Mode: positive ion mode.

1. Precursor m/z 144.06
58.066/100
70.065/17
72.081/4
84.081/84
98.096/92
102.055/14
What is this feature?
Low-mass fragments fit 84.081 C5H10N+, 70.065 C4H8N+. Possible markers: 84.081 (lysine or pipecolate immonium), 70.065 (proline immonium). Formula: undetermined. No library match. Retention time: 573 s.

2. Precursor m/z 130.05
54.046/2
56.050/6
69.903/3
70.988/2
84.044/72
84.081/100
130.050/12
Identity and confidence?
Low-mass fragments fit 84.044 C4H6NO+, 56.050 C3H6N+. Possible markers: 84.044 (glutamate or glutamine fragment). Formula: undetermined. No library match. Retention time: 575 s.

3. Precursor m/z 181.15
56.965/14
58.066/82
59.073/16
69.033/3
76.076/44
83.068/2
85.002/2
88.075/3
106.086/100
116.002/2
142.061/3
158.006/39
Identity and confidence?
Formula: undetermined. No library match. Retention time: 576 s.

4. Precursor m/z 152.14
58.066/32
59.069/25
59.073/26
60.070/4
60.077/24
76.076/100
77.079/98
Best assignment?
Low-mass fragments fit 76.076 C3H10NO+, 58.066 C3H8N+. Formula: undetermined. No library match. Retention time: 577 s.

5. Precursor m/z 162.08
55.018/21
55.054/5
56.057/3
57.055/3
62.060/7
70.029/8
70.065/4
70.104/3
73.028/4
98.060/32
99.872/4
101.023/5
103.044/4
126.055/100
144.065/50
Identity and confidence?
Low-mass fragments fit 55.054 C4H7+. Formula: undetermined. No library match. Retention time: 580 s.

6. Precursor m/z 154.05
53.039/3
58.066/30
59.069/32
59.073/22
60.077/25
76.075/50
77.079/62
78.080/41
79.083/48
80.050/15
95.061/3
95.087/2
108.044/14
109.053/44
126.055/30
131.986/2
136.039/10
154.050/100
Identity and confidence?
Low-mass fragments fit 126.055 C6H8NO2+, 108.044 C6H6NO+, 80.050 C5H6N+, 76.075 C3H10NO+. Formula: undetermined. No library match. Retention time: 581 s.

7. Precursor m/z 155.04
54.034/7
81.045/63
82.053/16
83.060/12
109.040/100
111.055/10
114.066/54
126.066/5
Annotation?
Low-mass fragments fit 81.045 C4H5N2+, 54.034 C3H4N+. Formula: undetermined. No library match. Retention time: 584 s.

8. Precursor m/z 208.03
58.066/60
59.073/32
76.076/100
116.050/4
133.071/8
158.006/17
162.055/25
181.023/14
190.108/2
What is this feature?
Formula: undetermined. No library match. Retention time: 586 s.

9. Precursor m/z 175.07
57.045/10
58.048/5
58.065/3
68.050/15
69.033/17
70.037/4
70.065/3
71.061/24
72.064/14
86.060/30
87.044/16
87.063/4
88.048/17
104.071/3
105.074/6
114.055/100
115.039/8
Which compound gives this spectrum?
Low-mass fragments fit 115.039 C5H7O3+, 114.055 C5H8NO2+, 87.044 C4H7O2+, 86.060 C4H8NO+, 71.061 C3H7N2+, 69.033 C4H5O+, 68.050 C4H6N+, 57.045 C2H5N2+. Formula: undetermined. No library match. Retention time: 594 s.

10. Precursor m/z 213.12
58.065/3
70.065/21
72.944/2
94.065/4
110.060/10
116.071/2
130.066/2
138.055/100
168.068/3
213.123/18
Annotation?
Low-mass fragments fit 70.065 C4H8N+. Possible markers: 70.065 (proline immonium). Formula: undetermined. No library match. Retention time: 602 s.

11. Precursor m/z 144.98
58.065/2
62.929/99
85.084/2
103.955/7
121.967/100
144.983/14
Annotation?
Reads as inorganic or metal-containing ion. Retention time: 604 s.

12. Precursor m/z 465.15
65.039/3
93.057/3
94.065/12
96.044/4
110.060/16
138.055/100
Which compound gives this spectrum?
Low-mass fragments fit 138.055 C7H8NO2+, 110.060 C6H8NO+, 94.065 C6H8N+. Formula: undetermined. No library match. Retention time: 604 s.

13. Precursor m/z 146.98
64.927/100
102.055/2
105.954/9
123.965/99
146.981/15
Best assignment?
Reads as inorganic or metal-containing ion. Retention time: 606 s.

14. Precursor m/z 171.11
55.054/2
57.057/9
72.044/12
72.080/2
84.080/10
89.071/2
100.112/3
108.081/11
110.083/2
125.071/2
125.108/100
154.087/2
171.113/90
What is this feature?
Formula: undetermined. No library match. Retention time: 611 s.

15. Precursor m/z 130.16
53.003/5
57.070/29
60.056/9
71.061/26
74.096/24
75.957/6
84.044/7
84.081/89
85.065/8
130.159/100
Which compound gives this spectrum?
Low-mass fragments fit 74.096 C4H12N+, 57.070 C4H9+. Formula: undetermined. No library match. Retention time: 612 s.

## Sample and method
Organism: Homo sapiens
Mass spectrometer: Q Exactive
Extract: chloroform/methanol/water (1:3:1)
Smoking: NonSmoker
Material: urine
Clinical group: resistant hypertension patients
Method: pHILIC, Q Exactive, positive mode MS/MS
Data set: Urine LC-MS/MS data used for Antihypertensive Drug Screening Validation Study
